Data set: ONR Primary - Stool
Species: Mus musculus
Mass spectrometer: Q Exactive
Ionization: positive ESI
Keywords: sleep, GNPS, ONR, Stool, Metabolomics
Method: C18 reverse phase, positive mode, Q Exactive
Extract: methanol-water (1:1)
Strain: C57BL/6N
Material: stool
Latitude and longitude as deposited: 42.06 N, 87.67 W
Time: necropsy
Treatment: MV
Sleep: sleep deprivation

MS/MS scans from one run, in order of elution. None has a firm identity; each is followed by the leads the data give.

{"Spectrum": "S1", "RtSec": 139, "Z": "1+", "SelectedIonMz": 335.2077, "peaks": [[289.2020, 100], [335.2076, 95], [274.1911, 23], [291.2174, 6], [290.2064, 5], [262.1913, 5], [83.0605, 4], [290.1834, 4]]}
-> Formula candidates: C17H27N4O3+ (score 0.81, explains 86%); C16H31O7+ (score 0.18, explains 37%). Top candidate: [M+H]+ of C17H26N4O3. Under C17H27N4O3+: fragments: 291.2174 C16H27N4O+, 289.2020 C16H25N4O+, 274.1911 C16H24N3O+, 262.1913 C15H24N3O+, 83.0605 C4H7N2+. Mass differences fit CH2O2 to 289.2020.

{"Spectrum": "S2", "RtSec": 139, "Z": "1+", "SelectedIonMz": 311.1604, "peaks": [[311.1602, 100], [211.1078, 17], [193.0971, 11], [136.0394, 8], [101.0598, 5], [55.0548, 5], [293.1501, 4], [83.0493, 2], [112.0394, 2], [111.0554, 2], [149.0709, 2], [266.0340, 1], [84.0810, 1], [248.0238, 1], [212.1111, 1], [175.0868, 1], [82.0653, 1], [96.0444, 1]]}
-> Best ion formula, uncertain: C15H23N2O5+. A better scan would help confirm this.

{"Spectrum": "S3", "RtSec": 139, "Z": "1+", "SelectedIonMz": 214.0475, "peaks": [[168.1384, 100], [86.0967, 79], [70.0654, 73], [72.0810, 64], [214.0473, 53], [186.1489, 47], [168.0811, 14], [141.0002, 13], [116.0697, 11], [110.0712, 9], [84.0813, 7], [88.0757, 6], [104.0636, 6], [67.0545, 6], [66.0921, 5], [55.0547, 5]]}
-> Best ion formula, uncertain: C10H9NNaO3+. This ion alone may not settle the call. Much of the strong signal is not assigned to this ion.

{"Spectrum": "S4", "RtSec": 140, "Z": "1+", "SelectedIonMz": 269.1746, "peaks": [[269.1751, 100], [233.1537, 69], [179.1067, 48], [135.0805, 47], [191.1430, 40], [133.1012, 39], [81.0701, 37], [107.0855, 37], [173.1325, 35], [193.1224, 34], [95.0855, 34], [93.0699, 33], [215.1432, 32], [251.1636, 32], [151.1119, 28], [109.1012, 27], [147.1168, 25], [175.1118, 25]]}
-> Mass differences fit H2O to 251.1636, 2 H2O to 233.1537, 3 H2O to 215.1432. Low-mass fragments fit 151.1119 C10H15O+, 135.0805 C9H11O+, 133.1012 C10H13+, 109.1012 C8H13+, 107.0855 C8H11+, 95.0855 C7H11+, 93.0699 C7H9+, 81.0701 C6H9+.

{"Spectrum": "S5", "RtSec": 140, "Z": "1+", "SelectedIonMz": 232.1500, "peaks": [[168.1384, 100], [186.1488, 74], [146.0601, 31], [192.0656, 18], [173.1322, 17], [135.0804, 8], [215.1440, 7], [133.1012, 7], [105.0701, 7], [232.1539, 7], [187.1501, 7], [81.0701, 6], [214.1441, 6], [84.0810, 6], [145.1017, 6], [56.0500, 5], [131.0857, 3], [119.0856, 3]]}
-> Low-mass fragments fit 84.0810 C5H10N+, 81.0701 C6H9+, 56.0500 C3H6N+.

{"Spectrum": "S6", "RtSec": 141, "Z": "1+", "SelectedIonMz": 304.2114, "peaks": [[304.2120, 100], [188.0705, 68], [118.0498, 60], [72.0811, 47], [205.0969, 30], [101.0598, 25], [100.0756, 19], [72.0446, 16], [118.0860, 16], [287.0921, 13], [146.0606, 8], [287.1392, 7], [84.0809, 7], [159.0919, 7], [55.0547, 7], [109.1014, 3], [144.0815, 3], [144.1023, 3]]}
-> Best ion formula, uncertain: C15H30NO5+. This spectrum alone may not be enough to confirm it.

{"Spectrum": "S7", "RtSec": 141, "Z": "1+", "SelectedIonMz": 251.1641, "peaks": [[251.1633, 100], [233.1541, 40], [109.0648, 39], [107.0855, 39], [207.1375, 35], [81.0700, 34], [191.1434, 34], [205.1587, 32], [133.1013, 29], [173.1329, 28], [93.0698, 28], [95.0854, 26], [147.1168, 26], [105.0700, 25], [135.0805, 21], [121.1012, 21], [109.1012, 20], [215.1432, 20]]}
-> Mass differences fit H2O to 233.1541, 2 H2O to 215.1432, CH2O2 to 205.1587, C2H4O2 to 191.1434. Low-mass fragments fit 173.1329 C13H17+, 147.1168 C11H15+, 133.1013 C10H13+, 109.0648 C7H9O+, 107.0855 C8H11+, 95.0854 C7H11+, 93.0698 C7H9+, 81.0700 C6H9+.

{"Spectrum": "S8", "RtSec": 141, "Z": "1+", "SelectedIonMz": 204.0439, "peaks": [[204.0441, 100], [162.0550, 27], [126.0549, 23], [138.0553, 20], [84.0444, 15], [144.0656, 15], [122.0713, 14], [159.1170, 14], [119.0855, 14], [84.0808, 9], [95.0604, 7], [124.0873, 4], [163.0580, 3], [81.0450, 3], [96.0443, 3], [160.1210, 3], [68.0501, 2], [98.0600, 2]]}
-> C6H10N3O3S+; most likely C6H9N3O3S as [M+H]+. No structure assigned. A better scan would help confirm this.
Possible structures for C6H9N3O3S [M+H]+ (probability): (4-amino-2-methylpyrimidin-5-yl)methanesulfonic acid, Cc1ncc(CS(=O)(=O)O)c(N)n1, p=5% | (4,6-dimethylpyrimidin-2-yl)sulfamic acid, Cc1cc(C)nc(NS(=O)(=O)O)n1, p=5% | other, p=90%

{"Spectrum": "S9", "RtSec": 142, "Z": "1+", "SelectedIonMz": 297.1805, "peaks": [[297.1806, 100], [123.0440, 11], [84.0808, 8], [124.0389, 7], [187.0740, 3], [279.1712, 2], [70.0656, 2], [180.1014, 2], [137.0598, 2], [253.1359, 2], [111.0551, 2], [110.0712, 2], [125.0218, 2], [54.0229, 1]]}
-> Best ion formula, uncertain: C15H25N2O4+. A better scan would help confirm this.

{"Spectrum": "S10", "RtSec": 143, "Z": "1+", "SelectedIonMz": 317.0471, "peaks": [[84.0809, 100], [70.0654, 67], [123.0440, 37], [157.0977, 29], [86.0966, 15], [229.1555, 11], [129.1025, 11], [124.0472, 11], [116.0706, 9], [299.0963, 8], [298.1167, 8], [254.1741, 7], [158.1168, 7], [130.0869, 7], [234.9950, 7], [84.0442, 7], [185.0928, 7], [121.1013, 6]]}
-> Low-mass fragments fit 123.0440 C7H7O2+, 116.0706 C5H10NO2+, 86.0966 C5H12N+, 84.0809 C5H10N+, 84.0442 C4H6NO+, 70.0654 C4H8N+.

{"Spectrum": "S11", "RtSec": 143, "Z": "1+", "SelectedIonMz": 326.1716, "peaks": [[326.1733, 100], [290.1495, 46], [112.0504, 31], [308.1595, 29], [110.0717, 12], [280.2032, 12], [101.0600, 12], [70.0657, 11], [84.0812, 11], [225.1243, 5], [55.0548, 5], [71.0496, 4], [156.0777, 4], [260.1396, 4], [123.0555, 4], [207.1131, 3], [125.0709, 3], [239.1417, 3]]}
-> Formula candidates: C15H24N3O5+ (score 0.79, explains 91%). Top candidate: [M+H]+ of C15H23N3O5. Under C15H24N3O5+: peaks explained: 290.1495 C15H20N3O3+, 112.0504 C4H6N3O+. Mass differences fit 2 H2O to 290.1495.

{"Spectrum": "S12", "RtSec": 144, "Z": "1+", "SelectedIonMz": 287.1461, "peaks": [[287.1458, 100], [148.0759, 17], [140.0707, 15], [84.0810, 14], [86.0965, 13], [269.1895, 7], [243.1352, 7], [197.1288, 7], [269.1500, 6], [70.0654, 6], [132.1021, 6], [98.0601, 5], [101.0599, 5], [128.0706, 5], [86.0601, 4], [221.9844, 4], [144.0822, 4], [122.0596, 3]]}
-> Low-mass fragments fit 140.0707 C7H10NO2+, 132.1021 C6H14NO2+, 128.0706 C6H10NO2+, 101.0599 C5H9O2+, 98.0601 C5H8NO+, 86.0965 C5H12N+, 84.0810 C5H10N+, 70.0654 C4H8N+.

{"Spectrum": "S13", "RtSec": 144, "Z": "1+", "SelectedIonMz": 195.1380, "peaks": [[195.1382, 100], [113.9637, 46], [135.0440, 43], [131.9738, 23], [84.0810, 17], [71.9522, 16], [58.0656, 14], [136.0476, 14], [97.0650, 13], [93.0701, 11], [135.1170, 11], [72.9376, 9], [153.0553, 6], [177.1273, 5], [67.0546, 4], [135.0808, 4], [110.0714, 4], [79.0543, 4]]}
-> Mass differences fit H2O to 177.1273, C2H4O2 to 135.1170. Low-mass fragments fit 135.1170 C10H15+, 135.0808 C9H11O+, 97.0650 C6H9O+, 93.0701 C7H9+, 79.0543 C6H7+, 67.0546 C5H7+, 58.0656 C3H8N+.

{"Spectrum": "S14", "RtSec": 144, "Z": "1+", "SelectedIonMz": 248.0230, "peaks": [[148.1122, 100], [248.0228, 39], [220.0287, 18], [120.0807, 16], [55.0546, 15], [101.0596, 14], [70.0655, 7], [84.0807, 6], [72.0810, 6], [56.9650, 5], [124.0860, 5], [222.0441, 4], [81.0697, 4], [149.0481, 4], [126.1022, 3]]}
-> Likely calcium adduct ion: CaC10H10NO4+. A better scan would help confirm this.

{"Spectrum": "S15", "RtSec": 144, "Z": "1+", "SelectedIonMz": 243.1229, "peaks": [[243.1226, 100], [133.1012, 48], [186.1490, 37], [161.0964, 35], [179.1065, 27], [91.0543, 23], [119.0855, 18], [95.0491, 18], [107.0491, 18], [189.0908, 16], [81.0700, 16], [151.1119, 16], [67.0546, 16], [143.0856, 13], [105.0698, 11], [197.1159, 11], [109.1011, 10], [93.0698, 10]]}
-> Mass differences fit 3 H2O to 189.0908, CH2O2 + H2O to 179.1065, C6H10O5 to 81.0700. Low-mass fragments fit 151.1119 C10H15O+, 133.1012 C10H13+, 119.0855 C9H11+, 107.0491 C7H7O+, 105.0698 C8H9+, 91.0543 C7H7+, 81.0700 C6H9+, 67.0546 C5H7+.
